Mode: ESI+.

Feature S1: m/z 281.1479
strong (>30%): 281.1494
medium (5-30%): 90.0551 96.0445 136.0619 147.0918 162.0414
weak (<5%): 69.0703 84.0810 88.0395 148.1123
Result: By mass alone: 162.0414 C6H4N5O+, 148.1123 C10H14N+, 147.0918 C9H11N2+, 136.0619 C5H6N5+, 96.0445 C5H6NO+, 90.0551 C3H8NO2+, 88.0395 C3H6NO2+, 84.0810 C5H10N+, 69.0703 C5H9+. Often a marker: 136.0619 (protonated adenine); isomers are possible. No formula scored well. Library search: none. Retention 94 s.

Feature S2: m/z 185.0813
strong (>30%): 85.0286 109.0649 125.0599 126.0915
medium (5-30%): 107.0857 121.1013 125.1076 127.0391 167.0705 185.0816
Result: Losses from the precursor: H2O to 167.0705, C2H4O2 to 125.0599. By mass alone: 127.0391 C6H7O3+, 125.0599 C7H9O2+, 109.0649 C7H9O+, 107.0857 C8H11+, 85.0286 C4H5O2+. No formula scored well. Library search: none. Retention 112 s.

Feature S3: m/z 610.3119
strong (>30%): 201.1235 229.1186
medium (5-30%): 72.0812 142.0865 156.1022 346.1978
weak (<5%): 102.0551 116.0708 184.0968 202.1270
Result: By mass alone: 156.1022 C8H14NO2+, 142.0865 C7H12NO2+, 72.0812 C4H10N+. No formula scored well. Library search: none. Retention 102 s.

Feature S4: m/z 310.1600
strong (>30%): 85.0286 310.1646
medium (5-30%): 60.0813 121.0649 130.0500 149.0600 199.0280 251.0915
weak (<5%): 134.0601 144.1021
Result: By mass alone: 130.0500 C5H8NO3+, 121.0649 C8H9O+, 85.0286 C4H5O2+, 60.0813 C3H10N+. Often a marker: 85.0286 (the acylcarnitine marker); isomers are possible. Candidate ion formulas, none certain: C11H24N3O7+ (68% of fragment height). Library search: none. Retention 112 s.

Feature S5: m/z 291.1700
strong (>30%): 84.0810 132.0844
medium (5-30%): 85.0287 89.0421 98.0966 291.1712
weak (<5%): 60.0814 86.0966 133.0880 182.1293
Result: By mass alone: 98.0966 C6H12N+, 85.0287 C4H5O2+, 84.0810 C5H10N+. Often a marker: 84.0810 (lysine or pipecolate immonium); isomers are possible. No formula scored well. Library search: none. Retention 116 s.

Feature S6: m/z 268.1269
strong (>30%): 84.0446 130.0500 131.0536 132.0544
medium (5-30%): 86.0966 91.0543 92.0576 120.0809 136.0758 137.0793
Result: By mass alone: 130.0500 C5H8NO3+, 86.0966 C5H12N+, 84.0446 C4H6NO+. Often a marker: 86.0966 (leucine or isoleucine immonium), 84.0446 (glutamate or glutamine fragment); isomers are possible. No formula scored well. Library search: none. Retention 84 s.

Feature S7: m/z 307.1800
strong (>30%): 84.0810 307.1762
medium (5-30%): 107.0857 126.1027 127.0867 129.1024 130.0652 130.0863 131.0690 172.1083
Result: Candidate ion formulas, none certain: C20H23N2O+ (46% of fragment height); C12H27N4O3S+ (88% of fragment height). If right, neutral C20H22N2O, [M+H]+. Under C20H23N2O+: fragments: 130.0652 C9H8N+, 129.1024 C6H13N2O+, 127.0867 C6H11N2O+, 107.0857 C8H11+, 84.0810 C5H10N+. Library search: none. Retention 113 s.

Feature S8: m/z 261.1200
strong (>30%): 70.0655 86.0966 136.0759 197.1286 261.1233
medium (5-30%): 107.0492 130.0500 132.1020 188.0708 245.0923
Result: By mass alone: 136.0759 C8H10NO+, 132.1020 C6H14NO2+, 130.0500 C5H8NO3+, 107.0492 C7H7O+, 86.0966 C5H12N+, 70.0655 C4H8N+. Often a marker: 136.0759 (tyrosine immonium), 86.0966 (leucine or isoleucine immonium), 70.0655 (proline immonium); isomers are possible. No formula scored well. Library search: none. Retention 84 s.

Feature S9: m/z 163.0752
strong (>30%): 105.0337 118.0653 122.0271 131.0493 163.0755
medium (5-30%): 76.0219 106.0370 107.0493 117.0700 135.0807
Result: C10H11O2+; most likely C10H10O2 as [M+H]+. No structure assigned. Retention 115 s.
Chance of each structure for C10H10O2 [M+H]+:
  Benzoylacetone, CC(=O)CC(=O)c1ccccc1 0.25
  Allyl benzoate, C=CCOC(=O)c1ccccc1 0.08
  2,3,4,5-tetrahydro-1-benzoxepin-3-one, O=C1CCc2ccccc2OC1 0.07
  other 0.60
Peak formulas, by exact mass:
  105.0337 = C7H5O+ loss of C3H6O
  107.0493 = C7H7O+ loss of C3H4O
  117.0700 = C9H9+ loss of CH2O2
  131.0493 = C9H7O+ loss of CH4O
  135.0807 = C9H11O+ loss of CO
  163.0755 = C10H11O2+ (precursor)

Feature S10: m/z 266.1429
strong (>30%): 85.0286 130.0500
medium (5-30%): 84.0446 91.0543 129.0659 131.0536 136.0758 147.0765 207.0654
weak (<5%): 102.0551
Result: By mass alone: 91.0543 C7H7+. Often a marker: 91.0543 (benzyl or tropylium); isomers are possible. Candidate ion formulas, none certain: C11H24NO4S+ (64% of fragment height). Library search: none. Retention 112 s.

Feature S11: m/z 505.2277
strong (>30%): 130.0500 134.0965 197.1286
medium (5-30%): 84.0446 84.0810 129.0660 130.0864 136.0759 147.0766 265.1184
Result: By mass alone: 147.0766 C5H11N2O3+, 136.0759 C8H10NO+, 134.0965 C9H12N+, 130.0864 C6H12NO2+, 130.0500 C5H8NO3+, 129.0660 C5H9N2O2+, 84.0810 C5H10N+, 84.0446 C4H6NO+. No formula scored well. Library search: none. Retention 97 s.

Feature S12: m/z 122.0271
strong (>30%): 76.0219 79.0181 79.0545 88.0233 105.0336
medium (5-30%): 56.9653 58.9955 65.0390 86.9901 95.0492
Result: Composition C3H8NO2S+; not identified further. Much of the strong signal is not assigned to this ion. Retention 106 s.

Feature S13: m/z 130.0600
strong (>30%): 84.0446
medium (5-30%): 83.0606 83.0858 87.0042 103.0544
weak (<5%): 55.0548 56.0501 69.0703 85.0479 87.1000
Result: By mass alone: 84.0446 C4H6NO+, 83.0606 C4H7N2+. Often a marker: 84.0446 (glutamate or glutamine fragment); isomers are possible. No formula scored well. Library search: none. Retention 119 s.

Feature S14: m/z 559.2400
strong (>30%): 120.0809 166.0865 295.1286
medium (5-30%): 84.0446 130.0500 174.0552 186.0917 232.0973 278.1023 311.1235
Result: By mass alone: 130.0500 C5H8NO3+, 120.0809 C8H10N+, 84.0446 C4H6NO+. Often a marker: 120.0809 (phenylalanine immonium); isomers are possible. No formula scored well. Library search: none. Retention 89 s.

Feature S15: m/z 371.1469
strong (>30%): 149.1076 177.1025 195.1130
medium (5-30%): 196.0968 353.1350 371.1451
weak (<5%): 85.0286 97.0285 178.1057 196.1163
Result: Candidate ion formulas, none certain: C17H19N6O4+ (96% of fragment height); C16H23N2O8+ (90% of fragment height). If right, neutral C17H18N6O4, [M+H]+. Under C17H19N6O4+: main product ions: 353.1350 C17H17N6O3+, 196.0968 C10H14NO3+, 195.1130 C10H15N2O2+, 177.1025 C10H13N2O+, 149.1076 C9H13N2+. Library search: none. Retention 101 s.

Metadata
Organism or sample type: Homo sapiens
Mass spectrometer: Q Exactive
Study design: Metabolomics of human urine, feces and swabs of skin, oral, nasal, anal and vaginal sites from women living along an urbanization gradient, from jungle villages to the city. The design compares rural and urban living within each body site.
Material: urine
Method: C18 positive ESI, Q Exactive
Clinical group: healthy
Extract: methanol
Title: Amerindians UrbanizationGradient
